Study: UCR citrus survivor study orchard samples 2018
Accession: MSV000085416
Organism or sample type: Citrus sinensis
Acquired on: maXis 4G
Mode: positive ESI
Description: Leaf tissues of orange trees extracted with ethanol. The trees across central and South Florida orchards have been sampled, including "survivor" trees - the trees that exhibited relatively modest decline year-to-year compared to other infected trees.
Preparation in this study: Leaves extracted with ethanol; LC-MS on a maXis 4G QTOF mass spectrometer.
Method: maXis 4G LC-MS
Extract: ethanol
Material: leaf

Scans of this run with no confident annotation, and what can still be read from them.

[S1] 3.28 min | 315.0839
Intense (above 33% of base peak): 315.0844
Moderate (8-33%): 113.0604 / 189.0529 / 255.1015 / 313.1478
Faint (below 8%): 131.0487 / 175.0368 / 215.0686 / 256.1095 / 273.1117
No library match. No formula scored well. By mass alone: 113.0604 C6H9O2+.

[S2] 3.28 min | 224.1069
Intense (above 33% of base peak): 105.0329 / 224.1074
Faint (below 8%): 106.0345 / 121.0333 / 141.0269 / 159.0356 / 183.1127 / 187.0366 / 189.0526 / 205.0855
The ion is C15H14NO+. This scan alone may not settle the call.
Peak formulas, by exact mass: 224.1074 = precursor; 105.0329 = C7H5O+

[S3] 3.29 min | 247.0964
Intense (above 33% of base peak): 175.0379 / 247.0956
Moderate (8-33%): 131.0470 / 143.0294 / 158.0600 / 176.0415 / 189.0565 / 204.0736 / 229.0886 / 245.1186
The ion is C14H15O4+.

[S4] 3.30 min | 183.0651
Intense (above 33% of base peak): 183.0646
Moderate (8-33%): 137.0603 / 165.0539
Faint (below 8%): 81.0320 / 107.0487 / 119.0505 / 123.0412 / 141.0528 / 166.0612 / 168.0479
Tentatively 3,5-Dihydroxyphenylpropionoic acid, O=C(O)CCc1cc(O)cc(O)c1 (C9H10O4, [M+H]+). This scan alone may not settle the call.
Peak formulas, by exact mass: 183.0646 = precursor; 165.0539 = C9H9O3+; 137.0603 = C8H9O2+; 107.0487 = C7H7O+
Candidates for C9H10O4 [M+H]+, with the chance of each: 3,5-Dihydroxyphenylpropionoic acid, O=C(O)CCc1cc(O)cc(O)c1 (0.57); other (0.43)

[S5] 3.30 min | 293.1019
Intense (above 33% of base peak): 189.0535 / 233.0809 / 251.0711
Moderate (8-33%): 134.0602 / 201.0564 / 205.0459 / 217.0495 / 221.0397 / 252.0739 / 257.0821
The ion is C15H17O6+.

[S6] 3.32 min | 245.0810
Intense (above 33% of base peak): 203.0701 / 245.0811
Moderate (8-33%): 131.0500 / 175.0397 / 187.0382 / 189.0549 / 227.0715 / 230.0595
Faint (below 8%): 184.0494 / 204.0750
The ion is C14H13O4+. This scan alone may not settle the call.
Peak formulas, by exact mass: 245.0811 = precursor; 203.0701 = C12H11O3+; 189.0549 = C11H9O3+; 187.0382 = C11H7O3+; 175.0397 = C10H7O3+; 131.0500 = C9H7O+
Candidates for C14H12O4 [M+H]+, with the chance of each: 7-methoxy-8-[(E)-3-oxobut-1-enyl]chromen-2-one, COc1ccc2ccc(=O)oc2c1C=CC(C)=O (0.07); Suberenone, COc1cc2oc(=O)ccc2cc1C=CC(C)=O (0.06); other (0.87)

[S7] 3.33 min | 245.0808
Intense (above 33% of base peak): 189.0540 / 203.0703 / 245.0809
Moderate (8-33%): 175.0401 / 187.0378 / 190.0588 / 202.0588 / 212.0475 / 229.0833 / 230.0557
The ion is C14H13O4+. This scan alone may not settle the call.

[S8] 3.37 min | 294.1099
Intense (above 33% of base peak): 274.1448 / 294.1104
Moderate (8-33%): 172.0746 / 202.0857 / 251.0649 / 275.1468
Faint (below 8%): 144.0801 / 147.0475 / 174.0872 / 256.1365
Best ion formula, uncertain: C16H17NNaO3+.

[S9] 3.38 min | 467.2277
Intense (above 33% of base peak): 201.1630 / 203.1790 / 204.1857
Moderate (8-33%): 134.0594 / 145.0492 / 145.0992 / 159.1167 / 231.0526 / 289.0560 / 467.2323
Best ion formula, uncertain: C24H35O9+.
Peak formulas, by exact mass: 467.2323 = precursor; 289.0560 = C11H13O9+; 203.1790 = C15H23+; 201.1630 = C15H21+; 159.1167 = C12H15+; 145.0492 = C6H9O4+

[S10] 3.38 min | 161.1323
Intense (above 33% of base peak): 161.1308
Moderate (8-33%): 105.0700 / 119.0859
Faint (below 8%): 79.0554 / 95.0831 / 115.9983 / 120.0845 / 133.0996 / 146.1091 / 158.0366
The ion is C12H17+. This scan alone may not settle the call.
Peak formulas, by exact mass: 161.1308 = precursor; 146.1091 = C11H14+•; 119.0859 = C9H11+; 105.0700 = C8H9+
Candidates for C12H18O [M+H-H2O]+, with the chance of each: 1-ethenyl-2-methyl-5-prop-1-en-2-ylcyclohex-2-en-1-ol, C=CC1(O)CC(C(=C)C)CC=C1C (0.12); CC1(C)C2CC=C(C3(O)CC3)C1C2 (0.06); 3-(6,6-dimethyl-2-bicyclo[3.1.1]hept-2-enyl)prop-2-en-1-ol, CC1(C)C2CC=C(C=CCO)C1C2 (0.03); 4,7-dimethyl-2,3,4,4a,5,6-hexahydronaphthalen-2-ol, CC1=CC2=CC(O)CC(C)C2CC1 (0.03); other (0.76)

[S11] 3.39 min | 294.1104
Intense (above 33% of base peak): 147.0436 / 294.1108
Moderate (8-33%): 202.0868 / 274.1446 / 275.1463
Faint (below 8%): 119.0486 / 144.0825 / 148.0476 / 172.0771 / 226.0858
Best ion formula, uncertain: C16H17NNaO3+. This scan alone may not settle the call.
Peak formulas, by exact mass: 294.1108 = precursor; 226.0858 = C14H12NO2+; 202.0868 = C12H12NO2+; 147.0436 = C9H7O2+; 119.0486 = C8H7O+

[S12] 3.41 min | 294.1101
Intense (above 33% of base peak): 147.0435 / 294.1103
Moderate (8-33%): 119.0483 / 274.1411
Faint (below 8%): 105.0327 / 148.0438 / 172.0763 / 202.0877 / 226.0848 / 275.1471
Best ion formula, uncertain: C16H17NNaO3+.
Peak formulas, by exact mass: 294.1103 = precursor; 226.0848 = C14H12NO2+; 172.0763 = C11H10NO+; 147.0435 = C9H7O2+; 119.0483 = C8H7O+; 105.0327 = C7H5O+
Candidates for C16H17NO3 [M+Na]+, with the chance of each: Normorphine, Oc1ccc2c3c1OC1C(O)C=CC4C(C2)NCCC341 (0.19); Caranine, OC1CC=C2CCN3Cc4cc5c(cc4C1C23)OCO5 (0.07); Higenamine, Oc1ccc(CC2NCCc3cc(O)c(O)cc32)cc1 (0.03); other (0.71)

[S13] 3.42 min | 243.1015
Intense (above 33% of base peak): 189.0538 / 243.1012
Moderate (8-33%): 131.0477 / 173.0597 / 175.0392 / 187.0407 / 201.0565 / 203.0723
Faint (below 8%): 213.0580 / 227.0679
The ion is C15H15O3+. Likely class: Coumarins and derivatives. This scan alone may not settle the call.
Peak formulas, by exact mass: 243.1012 = precursor; 189.0538 = C11H9O3+; 175.0392 = C10H7O3+; 173.0597 = C11H9O2+

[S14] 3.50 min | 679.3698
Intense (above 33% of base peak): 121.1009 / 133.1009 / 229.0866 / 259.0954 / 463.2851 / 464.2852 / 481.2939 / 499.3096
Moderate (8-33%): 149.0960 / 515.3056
C36H55O12+; most likely C36H54O12 as [M+H]+. No structure assigned.
Peak formulas, by exact mass: 515.3056 = C23H47O12+; 499.3096 = C23H47O11+; 481.2939 = C30H41O5+; 259.0954 = C15H15O4+; 229.0866 = C14H13O3+; 149.0960 = C10H13O+; 133.1009 = C10H13+; 121.1009 = C9H13+

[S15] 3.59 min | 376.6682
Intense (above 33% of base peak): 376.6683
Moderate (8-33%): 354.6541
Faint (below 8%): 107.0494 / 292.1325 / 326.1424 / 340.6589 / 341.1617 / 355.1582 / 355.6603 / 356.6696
Likely inorganic or metal-containing ion. This scan alone may not settle the call.

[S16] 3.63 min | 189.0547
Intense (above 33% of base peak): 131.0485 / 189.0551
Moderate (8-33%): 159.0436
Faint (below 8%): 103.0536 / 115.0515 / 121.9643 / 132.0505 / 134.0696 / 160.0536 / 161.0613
C11H9O3+; most likely C11H8O3 as [M+H]+. No structure assigned. This scan alone may not settle the call.
Peak formulas, by exact mass: 189.0551 = precursor; 159.0436 = C10H7O2+; 131.0485 = C9H7O+; 103.0536 = C8H7+
Candidates for C11H8O3 [M+H]+, with the chance of each: 6-methylidene-5H-cyclopenta[f][1,3]benzodioxol-7-one, C=C1Cc2cc3c(cc2C1=O)OCO3 (0.18); benzo[f][1,3]benzodioxol-5-ol, Oc1cccc2cc3c(cc12)OCO3 (0.07); C1=CC2OC1c1cc3c(cc12)OCO3 (0.05); other (0.70)

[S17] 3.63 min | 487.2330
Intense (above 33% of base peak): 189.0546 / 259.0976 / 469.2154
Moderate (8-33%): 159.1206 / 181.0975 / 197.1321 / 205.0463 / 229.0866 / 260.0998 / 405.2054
The ion is C27H35O8+. This scan alone may not settle the call.

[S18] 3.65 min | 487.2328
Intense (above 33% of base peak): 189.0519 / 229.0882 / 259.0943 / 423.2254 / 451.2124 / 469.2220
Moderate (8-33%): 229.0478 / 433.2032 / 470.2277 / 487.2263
The ion is C27H35O8+. This scan alone may not settle the call.

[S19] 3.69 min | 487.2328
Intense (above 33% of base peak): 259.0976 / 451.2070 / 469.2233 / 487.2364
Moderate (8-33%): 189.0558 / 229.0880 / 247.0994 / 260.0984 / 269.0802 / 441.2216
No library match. No formula scored well. Losses from the precursor: H2O to 469.2233.

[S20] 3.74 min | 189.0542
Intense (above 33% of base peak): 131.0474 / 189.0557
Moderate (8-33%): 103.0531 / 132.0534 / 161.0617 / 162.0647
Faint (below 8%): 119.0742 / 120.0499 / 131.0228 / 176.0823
Best ion formula, uncertain: C11H9O3+. This scan alone may not settle the call.

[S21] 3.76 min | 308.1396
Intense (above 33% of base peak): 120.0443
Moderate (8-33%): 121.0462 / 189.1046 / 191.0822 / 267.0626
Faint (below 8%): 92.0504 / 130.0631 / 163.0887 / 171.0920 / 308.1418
C18H18N3O2+; most likely C18H17N3O2 as [M+H]+. No structure assigned. This scan alone may not settle the call.
Peak formulas, by exact mass: 308.1418 = precursor; 191.0822 = C10H11N2O2+; 120.0443 = C7H6NO+

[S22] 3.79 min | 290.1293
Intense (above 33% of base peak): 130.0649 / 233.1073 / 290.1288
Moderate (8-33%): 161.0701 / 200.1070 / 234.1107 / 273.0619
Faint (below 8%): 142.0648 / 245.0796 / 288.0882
C18H16N3O+; most likely C18H15N3O as [M+H]+. No structure assigned. This scan alone may not settle the call.
Peak formulas, by exact mass: 290.1288 = precursor; 233.1073 = C16H13N2+; 161.0701 = C9H9N2O+; 142.0648 = C10H8N+; 130.0649 = C9H8N+
Candidates for C18H15N3O [M+H]+, with the chance of each: 2-(1H-indol-3-ylmethyl)-3-methyl-2,7-naphthyridin-1-one, Cc1cc2ccncc2c(=O)n1Cc1c[nH]c2ccccc12 (0.10); 2-[2-(1H-indol-3-yl)ethyl]-3H-quinazolin-4-one, O=c1[nH]c(CCc2c[nH]c3ccccc23)nc2ccccc12 (0.04); other (0.86)

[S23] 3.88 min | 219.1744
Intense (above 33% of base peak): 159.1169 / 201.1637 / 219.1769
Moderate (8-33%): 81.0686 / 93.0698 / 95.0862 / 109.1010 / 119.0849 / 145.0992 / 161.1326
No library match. Candidate ion formulas, none certain: C15H23O+, score 0.94. Assuming C15H23O+: main product ions: 201.1637 C15H21+, 161.1326 C12H17+, 159.1169 C12H15+, 119.0849 C9H11+, 109.1010 C8H13+, 95.0862 C7H11+, 93.0698 C7H9+. Losses from the precursor: H2O to 201.1637.

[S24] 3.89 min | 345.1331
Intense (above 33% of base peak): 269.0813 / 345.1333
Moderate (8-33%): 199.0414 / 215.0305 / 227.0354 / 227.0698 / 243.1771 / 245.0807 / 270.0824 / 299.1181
C19H21O6+; most likely C19H20O6 as [M+H]+. No structure assigned.
Peak formulas, by exact mass: 345.1333 = precursor; 269.0813 = C16H13O4+; 245.0807 = C14H13O4+; 227.0698 = C14H11O3+

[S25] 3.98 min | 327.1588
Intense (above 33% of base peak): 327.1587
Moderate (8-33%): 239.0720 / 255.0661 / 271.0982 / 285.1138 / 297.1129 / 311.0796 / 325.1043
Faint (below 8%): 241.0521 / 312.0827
The ion is C20H23O4+. This scan alone may not settle the call.

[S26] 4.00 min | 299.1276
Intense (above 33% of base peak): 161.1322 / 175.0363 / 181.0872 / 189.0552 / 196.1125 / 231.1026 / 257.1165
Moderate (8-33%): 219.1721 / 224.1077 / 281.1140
Best ion formula, uncertain: C18H19O4+.

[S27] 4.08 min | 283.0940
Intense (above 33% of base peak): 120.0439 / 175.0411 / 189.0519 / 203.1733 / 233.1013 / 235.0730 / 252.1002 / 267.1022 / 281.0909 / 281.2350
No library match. No formula scored well.

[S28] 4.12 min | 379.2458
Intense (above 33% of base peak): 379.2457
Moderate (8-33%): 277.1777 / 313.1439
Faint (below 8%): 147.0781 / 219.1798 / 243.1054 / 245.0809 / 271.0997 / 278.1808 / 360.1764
Best ion formula, uncertain: C20H36NaO5+.
Peak formulas, by exact mass: 277.1777 = C15H26NaO3+; 147.0781 = C8H12NaO+

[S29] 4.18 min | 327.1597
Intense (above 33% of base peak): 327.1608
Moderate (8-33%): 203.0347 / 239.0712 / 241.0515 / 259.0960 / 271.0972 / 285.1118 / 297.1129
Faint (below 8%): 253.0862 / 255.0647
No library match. Candidate ion formulas, none certain: C20H23O4+, score 0.60. Assuming C20H23O4+: assigned ions: 297.1129 C18H17O4+, 285.1118 C17H17O4+, 271.0972 C16H15O4+, 259.0960 C15H15O4+, 255.0647 C15H11O4+, 253.0862 C16H13O3+, 239.0712 C15H11O3+, 203.0347 C11H7O4+. Losses from the precursor: C3H6 to 285.1118, C4H8 to 271.0972, C5H8 to 259.0960.

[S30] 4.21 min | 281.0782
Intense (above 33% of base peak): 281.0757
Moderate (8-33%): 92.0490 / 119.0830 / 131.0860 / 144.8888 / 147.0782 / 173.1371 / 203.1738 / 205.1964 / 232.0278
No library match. No formula scored well. By mass alone: 131.0860 C10H11+, 92.0490 C6H6N+.

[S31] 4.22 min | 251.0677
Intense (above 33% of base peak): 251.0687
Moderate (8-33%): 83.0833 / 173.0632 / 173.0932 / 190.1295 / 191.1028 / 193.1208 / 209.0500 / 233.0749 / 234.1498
The ion is C14H12NaO3+. Another ion of the same compound would help confirm this. Some main peaks are unassigned, so the spectrum may be mixed.

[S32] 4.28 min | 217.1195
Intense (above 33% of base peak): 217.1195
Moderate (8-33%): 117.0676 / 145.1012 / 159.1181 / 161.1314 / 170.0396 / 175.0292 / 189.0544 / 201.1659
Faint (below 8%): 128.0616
Best ion formula, uncertain: C12H18NaO2+. Another ion of the same compound would help confirm this.

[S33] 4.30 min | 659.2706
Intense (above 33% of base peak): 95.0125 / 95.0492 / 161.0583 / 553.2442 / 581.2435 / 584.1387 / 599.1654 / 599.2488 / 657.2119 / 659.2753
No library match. No formula scored well. Losses from the precursor: C2H4O2 to 599.2488. By mass alone: 95.0492 C6H7O+, 95.0125 C5H3O2+.

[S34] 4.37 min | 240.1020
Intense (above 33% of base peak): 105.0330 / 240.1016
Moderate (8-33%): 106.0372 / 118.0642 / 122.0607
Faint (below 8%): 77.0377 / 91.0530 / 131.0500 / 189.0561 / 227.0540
C15H14NO2+; most likely C15H13NO2 as [M+H]+. No structure assigned.
Peak formulas, by exact mass: 240.1016 = precursor; 122.0607 = C7H8NO+; 118.0642 = C8H8N+; 105.0330 = C7H5O+
